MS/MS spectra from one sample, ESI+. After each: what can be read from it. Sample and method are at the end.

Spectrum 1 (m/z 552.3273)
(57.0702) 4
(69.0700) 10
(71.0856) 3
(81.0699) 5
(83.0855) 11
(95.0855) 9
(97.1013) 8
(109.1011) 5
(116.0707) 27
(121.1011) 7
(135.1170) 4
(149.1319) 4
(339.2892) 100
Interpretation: Likely formula C26H50NO9P ([M+H]+, ion C26H51NO9P+). Likely class: Glycerophospholipids. Estimated probability 0.93. Retention 7.4 min.
Peaks:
339.2892 = C21H39O3+
149.1319 = C11H17+
135.1170 = C10H15+
121.1011 = C9H13+
116.0707 = C5H10NO2+
109.1011 = C8H13+
97.1013 = C7H13+
95.0855 = C7H11+
83.0855 = C6H11+
81.0699 = C6H9+
69.0700 = C5H9+
57.0702 = C4H9+
Possible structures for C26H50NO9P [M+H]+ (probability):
CCCCCCCCC=CCCCCCCCC(=O)OCC(COCC)OP(=O)(O)OCC(N)C(=O)O (6%)
CCCCCCCCC=CCCCCCCCC(=O)OCC(O)COP(=O)(O)OCC(N)C(=O)OCC (in silico) (4%)
something else (90%)

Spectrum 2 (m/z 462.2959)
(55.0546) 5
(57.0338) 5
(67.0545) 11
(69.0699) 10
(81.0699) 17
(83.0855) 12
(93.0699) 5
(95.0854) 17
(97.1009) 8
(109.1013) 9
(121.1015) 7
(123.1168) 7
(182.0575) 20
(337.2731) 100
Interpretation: Probably LPE O-18:3, C23H44NO6P, as [M+H]+. Estimated probability 0.75. Retention 6.5 min.
Peaks:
337.2731 = C21H37O3+
182.0575 = C5H13NO4P+
123.1168 = C9H15+
121.1015 = C9H13+
109.1013 = C8H13+
97.1009 = C7H13+
95.0854 = C7H11+
93.0699 = C7H9+
83.0855 = C6H11+
81.0699 = C6H9+
69.0699 = C5H9+
67.0545 = C5H7+
57.0338 = C3H5O+
55.0546 = C4H7+

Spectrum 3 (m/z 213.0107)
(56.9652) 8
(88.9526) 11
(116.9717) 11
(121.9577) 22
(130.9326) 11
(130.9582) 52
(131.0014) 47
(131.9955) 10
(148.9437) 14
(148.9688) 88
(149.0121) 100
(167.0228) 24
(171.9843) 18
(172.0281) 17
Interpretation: No confident formula. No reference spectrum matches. Retention 6.5 min.

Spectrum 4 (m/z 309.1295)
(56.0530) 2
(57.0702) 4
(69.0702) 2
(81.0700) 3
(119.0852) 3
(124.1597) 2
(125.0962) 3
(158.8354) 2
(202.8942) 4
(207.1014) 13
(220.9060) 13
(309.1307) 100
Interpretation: Fragments with one fitting formula: 125.0962 C8H13O+, 119.0852 C9H11+, 81.0700 C6H9+, 69.0702 C5H9+, 57.0702 C4H9+. No confident formula. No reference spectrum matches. Retention 5.7 min.

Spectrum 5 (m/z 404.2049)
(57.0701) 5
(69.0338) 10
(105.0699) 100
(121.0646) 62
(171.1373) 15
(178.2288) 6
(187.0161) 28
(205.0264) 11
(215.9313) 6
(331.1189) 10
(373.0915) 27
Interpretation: Ion formula probably C22H30NO6+. Estimated probability 0.65. Retention 5.8 min.
Peaks:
171.1373 = C10H19O2+
121.0646 = C8H9O+
105.0699 = C8H9+
69.0338 = C4H5O+
57.0701 = C4H9+
Possible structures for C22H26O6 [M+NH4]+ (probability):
Cc1ccc(C2OC3COC(c4ccc(C)cc4)OC3C(C(O)CO)O2)cc1 (11%)
something else (89%)

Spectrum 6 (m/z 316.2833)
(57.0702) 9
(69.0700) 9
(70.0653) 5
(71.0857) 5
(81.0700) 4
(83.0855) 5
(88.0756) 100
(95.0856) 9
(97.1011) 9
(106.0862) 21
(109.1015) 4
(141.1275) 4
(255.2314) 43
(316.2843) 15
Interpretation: [M+H]+ of C18H37NO3; a weak lead is N,N-bis(2-hydroxyethyl)tetradecanamide, CCCCCCCCCCCCCC(=O)N(CCO)CCO or something close to it. Likely class: Fatty Acyls. Estimated probability 0.57. Retention 6.1 min.
Peaks:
316.2843 = C18H38NO3+ precursor
255.2314 = C16H31O2+
109.1015 = C8H13+
106.0862 = C4H12NO2+
97.1011 = C7H13+
95.0856 = C7H11+
88.0756 = C4H10NO+
83.0855 = C6H11+
81.0700 = C6H9+
71.0857 = C5H11+
70.0653 = C4H8N+
69.0700 = C5H9+
57.0702 = C4H9+
Possible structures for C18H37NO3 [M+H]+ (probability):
N,N-bis(2-hydroxyethyl)tetradecanamide, CCCCCCCCCCCCCC(=O)N(CCO)CCO (57%)
2-(2-hydroxyethylamino)ethyl tetradecanoate, CCCCCCCCCCCCCC(=O)OCCNCCO (9%)
something else (34%)

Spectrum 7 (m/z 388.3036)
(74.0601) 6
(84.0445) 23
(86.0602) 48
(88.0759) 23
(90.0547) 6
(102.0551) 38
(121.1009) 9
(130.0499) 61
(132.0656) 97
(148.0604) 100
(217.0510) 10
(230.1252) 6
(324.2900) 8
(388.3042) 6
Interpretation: Ion formula probably C21H42NO5+. Estimated probability 0.55. Retention 6.1 min.
Peaks:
388.3042 = C21H42NO5+ precursor
324.2900 = C20H38NO2+
148.0604 = C5H10NO4+
132.0656 = C5H10NO3+
130.0499 = C5H8NO3+
121.1009 = C9H13+
102.0551 = C4H8NO2+
90.0547 = C3H8NO2+
88.0759 = C4H10NO+
86.0602 = C4H8NO+
84.0445 = C4H6NO+
74.0601 = C3H8NO+

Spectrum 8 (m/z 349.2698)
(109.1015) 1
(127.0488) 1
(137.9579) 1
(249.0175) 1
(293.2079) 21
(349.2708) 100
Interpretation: Ion formula probably C20H38NaO3+. Estimated probability 0.59. Retention 6.7 min.
Peaks:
349.2708 = C20H38NaO3+ precursor
293.2079 = C16H30NaO3+
109.1015 = C8H13+

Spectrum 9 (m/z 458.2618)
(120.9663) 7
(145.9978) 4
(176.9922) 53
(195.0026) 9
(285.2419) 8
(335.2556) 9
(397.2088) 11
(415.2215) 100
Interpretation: A weak lead: LPE O-16:2, C21H42NO6P, [M+Na]+. Estimated probability 0.55. Retention 6.7 min.
Peaks:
415.2215 = C19H37NaO6P+
335.2556 = C19H36NaO3+
285.2419 = C17H33O3+
195.0026 = C3H9NaO6P+
176.9922 = C3H7NaO5P+

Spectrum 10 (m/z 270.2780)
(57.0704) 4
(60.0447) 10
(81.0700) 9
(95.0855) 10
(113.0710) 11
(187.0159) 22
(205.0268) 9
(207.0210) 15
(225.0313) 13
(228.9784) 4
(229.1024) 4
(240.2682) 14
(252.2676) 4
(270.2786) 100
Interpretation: Ion formula probably C17H36NO+. Retention 5.9 min.

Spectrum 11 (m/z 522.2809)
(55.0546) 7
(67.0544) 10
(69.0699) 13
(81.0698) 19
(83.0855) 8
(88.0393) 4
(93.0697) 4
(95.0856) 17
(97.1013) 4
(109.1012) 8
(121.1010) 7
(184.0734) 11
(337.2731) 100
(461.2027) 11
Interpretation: Probably LPS 18:2, C24H44NO9P, as [M+H]+. Estimated probability 0.83. Retention 6.7 min.
Peaks:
337.2731 = C21H37O3+
184.0734 = C5H15NO4P+
121.1010 = C9H13+
109.1012 = C8H13+
95.0856 = C7H11+
88.0393 = C3H6NO2+
83.0855 = C6H11+
81.0698 = C6H9+
69.0699 = C5H9+
67.0544 = C5H7+
55.0546 = C4H7+

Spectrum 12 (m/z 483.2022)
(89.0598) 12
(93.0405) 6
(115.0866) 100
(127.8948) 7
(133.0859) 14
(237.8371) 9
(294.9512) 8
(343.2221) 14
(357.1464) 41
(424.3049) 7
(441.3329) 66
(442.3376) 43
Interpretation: Fragments with one fitting formula: 133.0859 C6H13O3+, 115.0866 C5H11N2O+, 89.0598 C4H9O2+. No confident formula. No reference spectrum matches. Retention 7.8 min.

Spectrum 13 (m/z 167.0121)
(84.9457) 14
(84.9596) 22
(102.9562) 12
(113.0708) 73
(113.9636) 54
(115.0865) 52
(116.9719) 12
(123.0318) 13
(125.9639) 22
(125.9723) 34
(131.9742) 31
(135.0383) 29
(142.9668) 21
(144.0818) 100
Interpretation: Reads as inorganic or metal-containing ion. A better scan would help confirm this. Estimated probability 0.78. Retention 7.6 min.

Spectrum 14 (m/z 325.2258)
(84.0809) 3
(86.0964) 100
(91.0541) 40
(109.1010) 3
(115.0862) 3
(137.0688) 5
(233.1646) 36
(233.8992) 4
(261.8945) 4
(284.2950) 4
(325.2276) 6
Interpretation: Likely Denatonium, CC[N+](CC)(CC(=O)Nc1c(C)cccc1C)Cc1ccccc1 (C21H29N2O, [M]+). Likely class: Carboxylic acids and derivatives. Estimated probability 0.89. Retention 5.9 min.
Peaks:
325.2276 = C21H29N2O+ precursor
233.1646 = C14H21N2O+
91.0541 = C7H7+ benzyl/tropylium
86.0964 = C5H12N+
Possible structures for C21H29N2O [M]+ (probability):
Denatonium, CC[N+](CC)(CC(=O)Nc1c(C)cccc1C)Cc1ccccc1 (89%)
something else (11%)

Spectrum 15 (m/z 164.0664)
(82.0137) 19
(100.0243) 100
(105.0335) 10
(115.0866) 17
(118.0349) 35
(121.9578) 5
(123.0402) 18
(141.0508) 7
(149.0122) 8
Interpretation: Probably not a sample metabolite as such: magnesium adduct ion, MgC6H10N3O+. Estimated probability 0.56. Retention 6.7 min.

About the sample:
Species: Loxodonta africana
Acquired on: Q Exactive
Method: LC-MS/MS, Q Exactive, DDA
Material: feces
Extract: 50% methanol
Dataset: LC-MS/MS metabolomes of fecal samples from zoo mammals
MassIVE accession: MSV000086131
